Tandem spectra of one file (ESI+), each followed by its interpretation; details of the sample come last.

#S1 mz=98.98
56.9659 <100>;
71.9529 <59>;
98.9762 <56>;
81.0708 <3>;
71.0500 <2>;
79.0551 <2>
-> Likely inorganic or metal-containing ion. Confidence 0.80. RT 39.0 min.

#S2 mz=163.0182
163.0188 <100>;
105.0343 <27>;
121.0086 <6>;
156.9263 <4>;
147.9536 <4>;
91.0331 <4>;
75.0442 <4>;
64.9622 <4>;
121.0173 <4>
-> Fragments with one fitting formula: 75.0442 C3H7O2+. RT 38.7 min.

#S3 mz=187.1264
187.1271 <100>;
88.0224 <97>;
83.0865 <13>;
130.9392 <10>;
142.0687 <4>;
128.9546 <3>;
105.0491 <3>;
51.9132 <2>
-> Fragments with one fitting formula: 83.0865 C6H11+. RT 39.0 min.

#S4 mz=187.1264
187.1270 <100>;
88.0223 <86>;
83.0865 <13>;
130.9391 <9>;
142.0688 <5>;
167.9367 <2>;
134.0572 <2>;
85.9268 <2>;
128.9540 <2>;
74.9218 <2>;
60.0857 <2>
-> Fragments with one fitting formula: 83.0865 C6H11+. RT 39.5 min.

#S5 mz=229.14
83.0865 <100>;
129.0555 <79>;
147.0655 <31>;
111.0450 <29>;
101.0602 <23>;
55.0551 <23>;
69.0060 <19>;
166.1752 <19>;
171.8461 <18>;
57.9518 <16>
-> Unknown. RT 39.1 min.

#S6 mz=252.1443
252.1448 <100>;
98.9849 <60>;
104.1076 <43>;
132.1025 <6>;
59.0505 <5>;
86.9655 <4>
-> Fragments with one fitting formula: 132.1025 C6H14NO2+, 104.1076 C5H14NO+. RT 39.1 min.

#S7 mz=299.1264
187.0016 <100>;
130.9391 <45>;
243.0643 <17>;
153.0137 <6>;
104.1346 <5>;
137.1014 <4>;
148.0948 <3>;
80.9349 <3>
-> Unknown. RT 39.6 min.

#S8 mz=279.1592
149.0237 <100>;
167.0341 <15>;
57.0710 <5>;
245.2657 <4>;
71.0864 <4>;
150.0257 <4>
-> No confident match or formula. RT 38.7 min.

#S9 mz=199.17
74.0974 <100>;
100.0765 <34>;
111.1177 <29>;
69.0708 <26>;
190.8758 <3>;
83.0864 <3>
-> Fragments with one fitting formula: 111.1177 C8H15+, 69.0708 C5H9+. RT 39.3 min.

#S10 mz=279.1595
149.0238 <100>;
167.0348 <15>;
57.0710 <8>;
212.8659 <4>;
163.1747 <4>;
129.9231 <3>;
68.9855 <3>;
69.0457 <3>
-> Unassigned. RT 39.0 min.

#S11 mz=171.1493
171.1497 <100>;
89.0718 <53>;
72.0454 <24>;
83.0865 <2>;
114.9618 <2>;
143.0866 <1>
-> Fragments with one fitting formula: 89.0718 C3H9N2O+, 72.0454 C3H6NO+. RT 38.9 min.

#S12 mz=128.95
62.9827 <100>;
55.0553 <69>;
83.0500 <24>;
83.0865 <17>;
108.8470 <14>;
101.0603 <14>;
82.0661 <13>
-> No confident match or formula. RT 38.7 min.

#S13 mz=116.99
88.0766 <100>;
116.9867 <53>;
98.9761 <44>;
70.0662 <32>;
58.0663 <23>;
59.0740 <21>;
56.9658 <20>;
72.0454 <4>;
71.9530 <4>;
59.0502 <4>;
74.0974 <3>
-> Not annotated. RT 38.8 min.

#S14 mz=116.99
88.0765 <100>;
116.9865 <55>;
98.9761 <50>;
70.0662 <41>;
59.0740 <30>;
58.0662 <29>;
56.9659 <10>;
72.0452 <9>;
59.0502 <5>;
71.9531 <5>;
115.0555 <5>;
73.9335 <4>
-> No annotation. RT 39.5 min.

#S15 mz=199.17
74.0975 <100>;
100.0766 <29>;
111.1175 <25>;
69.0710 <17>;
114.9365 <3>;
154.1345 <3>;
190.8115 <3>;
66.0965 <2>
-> Fragments with one fitting formula: 111.1175 C8H15+. RT 39.7 min.

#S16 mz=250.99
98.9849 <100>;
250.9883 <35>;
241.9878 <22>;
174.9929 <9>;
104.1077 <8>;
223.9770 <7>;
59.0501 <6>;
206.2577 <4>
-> Likely inorganic or metal-containing ion. Confidence 0.80. RT 38.7 min.

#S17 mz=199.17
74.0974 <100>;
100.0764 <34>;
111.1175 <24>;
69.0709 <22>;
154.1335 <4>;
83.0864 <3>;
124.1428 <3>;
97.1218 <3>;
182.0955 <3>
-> Fragments with one fitting formula: 111.1175 C8H15+, 69.0709 C5H9+. RT 38.8 min.

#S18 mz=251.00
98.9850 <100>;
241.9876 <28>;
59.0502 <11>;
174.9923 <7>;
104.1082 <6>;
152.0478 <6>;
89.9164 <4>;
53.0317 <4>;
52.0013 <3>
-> Likely inorganic or metal-containing ion. Confidence 0.80. RT 39.2 min.

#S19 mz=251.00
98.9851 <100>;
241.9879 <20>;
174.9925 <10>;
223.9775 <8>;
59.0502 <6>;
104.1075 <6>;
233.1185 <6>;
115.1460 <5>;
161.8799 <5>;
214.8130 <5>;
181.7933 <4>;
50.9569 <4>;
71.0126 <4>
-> Likely inorganic or metal-containing ion. Confidence 0.80. RT 39.7 min.

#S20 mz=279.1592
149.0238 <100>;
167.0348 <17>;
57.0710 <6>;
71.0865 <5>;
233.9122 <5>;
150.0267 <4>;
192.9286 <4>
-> Not annotated. RT 39.6 min.

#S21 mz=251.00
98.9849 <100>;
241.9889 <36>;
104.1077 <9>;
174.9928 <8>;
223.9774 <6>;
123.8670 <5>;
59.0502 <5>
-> Likely inorganic or metal-containing ion. Confidence 0.80. RT 38.8 min.

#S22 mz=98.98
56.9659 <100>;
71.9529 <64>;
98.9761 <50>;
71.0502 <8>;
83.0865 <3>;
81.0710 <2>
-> Likely inorganic or metal-containing ion. Confidence 0.80. RT 39.4 min.

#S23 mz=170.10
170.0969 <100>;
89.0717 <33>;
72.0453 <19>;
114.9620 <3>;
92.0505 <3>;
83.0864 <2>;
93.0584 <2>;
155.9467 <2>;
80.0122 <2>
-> Fragments with one fitting formula: 83.0864 C6H11+. RT 39.6 min.

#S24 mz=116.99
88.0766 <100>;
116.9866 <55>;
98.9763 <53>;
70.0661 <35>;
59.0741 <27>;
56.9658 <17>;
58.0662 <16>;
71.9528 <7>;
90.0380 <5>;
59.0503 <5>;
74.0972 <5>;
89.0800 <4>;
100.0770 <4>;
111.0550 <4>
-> Not annotated. RT 39.1 min.

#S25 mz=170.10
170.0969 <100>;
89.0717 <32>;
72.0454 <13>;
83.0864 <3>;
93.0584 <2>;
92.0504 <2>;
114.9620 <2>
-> Fragments with one fitting formula: 83.0864 C6H11+. RT 39.0 min.

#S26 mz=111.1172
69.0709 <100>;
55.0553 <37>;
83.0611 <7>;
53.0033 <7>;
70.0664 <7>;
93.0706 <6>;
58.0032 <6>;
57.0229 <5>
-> Fragments with one fitting formula: 69.0709 C5H9+. RT 39.6 min.

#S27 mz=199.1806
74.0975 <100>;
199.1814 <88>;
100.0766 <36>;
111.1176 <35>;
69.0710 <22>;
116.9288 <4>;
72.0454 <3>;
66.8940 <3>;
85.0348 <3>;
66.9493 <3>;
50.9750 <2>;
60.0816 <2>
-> Fragments with one fitting formula: 111.1176 C8H15+, 100.0766 C5H10NO+, 74.0975 C4H12N+. RT 39.4 min.

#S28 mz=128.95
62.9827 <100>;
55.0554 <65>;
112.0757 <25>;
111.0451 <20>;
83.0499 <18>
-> Unknown. RT 39.4 min.

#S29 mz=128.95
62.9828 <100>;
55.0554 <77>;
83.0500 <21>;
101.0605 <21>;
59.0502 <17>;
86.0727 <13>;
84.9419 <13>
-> Not annotated. RT 39.1 min.

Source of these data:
Sample origin: Burkholderia_sp
MS platform: Q Exactive
Preparation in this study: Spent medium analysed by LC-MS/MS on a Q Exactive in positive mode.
Sample: material: spent medium; treatment: bacterial isolate incubation in plant exudates; strain: URHA0054; method: Q Exactive, positive mode, LC-MS/MS
Project: Avena isolates exudates uptake
MassIVE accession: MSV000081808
